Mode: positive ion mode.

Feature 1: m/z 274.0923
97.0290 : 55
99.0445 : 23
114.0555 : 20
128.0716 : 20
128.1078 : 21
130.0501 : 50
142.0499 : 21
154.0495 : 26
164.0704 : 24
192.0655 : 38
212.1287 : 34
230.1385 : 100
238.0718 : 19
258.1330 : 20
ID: Composition C11H16NO7+; not identified further. A better scan would help confirm this. Confidence 0.96. It comes off at 0.4 min.
Ranked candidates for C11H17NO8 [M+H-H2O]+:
- 0.07 O=C(O)C1CCC(=O)N1CC1(O)OCC(O)C(O)C1O
- 0.07 N-Fructosyl pyroglutamate, O=C(O)C1CCC(=O)N1CC1(O)OC(CO)C(O)C1O
- 0.86 none of these
Fragment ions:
- m/z 97.0290 C5H5O2+
- m/z 99.0445 C5H7O2+
- m/z 114.0555 C5H8NO2+
- m/z 128.0716 C6H10NO2+
- m/z 128.1078 C7H14NO+
- m/z 130.0501 C5H8NO3+
- m/z 142.0499 C6H8NO3+
- m/z 154.0495 C7H8NO3+
- m/z 164.0704 C9H10NO2+
- m/z 192.0655 C10H10NO3+ (CH6O4 lost)
- m/z 238.0718 C11H12NO5+ (2 H2O lost)

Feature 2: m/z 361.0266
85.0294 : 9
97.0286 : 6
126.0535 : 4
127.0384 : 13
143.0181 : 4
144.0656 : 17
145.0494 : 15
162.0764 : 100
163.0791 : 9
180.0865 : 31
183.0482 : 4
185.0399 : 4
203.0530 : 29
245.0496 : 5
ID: Likely inorganic or metal-containing ion. A better scan would help confirm this. Confidence 0.76. It comes off at 0.3 min.

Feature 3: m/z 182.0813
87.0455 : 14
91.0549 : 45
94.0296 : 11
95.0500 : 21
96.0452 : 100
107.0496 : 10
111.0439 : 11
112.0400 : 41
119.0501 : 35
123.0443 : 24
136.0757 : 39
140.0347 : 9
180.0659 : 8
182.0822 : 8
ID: [M+H]+ of C9H11NO3, probably Tyrosine, NC(Cc1ccc(O)cc1)C(=O)O. A better scan would help confirm this. Confidence 0.85. It comes off at 0.4 min.
Ranked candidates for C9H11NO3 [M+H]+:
- 0.85 Tyrosine, NC(Cc1ccc(O)cc1)C(=O)O
- 0.15 none of these
Fragment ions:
- m/z 91.0549 C7H7+ benzyl/tropylium
- m/z 94.0296 C5H4NO+ (C4H8O2 lost)
- m/z 95.0500 C6H7O+ (C3H5NO2 lost)
- m/z 96.0452 C5H6NO+ (C4H6O2 lost)
- m/z 107.0496 C7H7O+ hydroxybenzyl
- m/z 111.0439 C6H7O2+ (C3H5NO lost)
- m/z 112.0400 C5H6NO2+ (C4H6O lost)
- m/z 119.0501 C8H7O+ (CH5NO2 lost)
- m/z 123.0443 C7H7O2+ (C2H5NO lost)
- m/z 136.0757 C8H10NO+ tyrosine immonium
- m/z 140.0347 C6H6NO3+ (C3H6 lost)
- m/z 182.0822 C9H12NO3+ (precursor)

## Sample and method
Source given for the study: food metagenome
Acquired on: maXis
Method: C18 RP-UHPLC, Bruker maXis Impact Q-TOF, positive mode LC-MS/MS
Material: food and beverage
Extract: ethanol
Data set: Global Foodomics dataset 3500
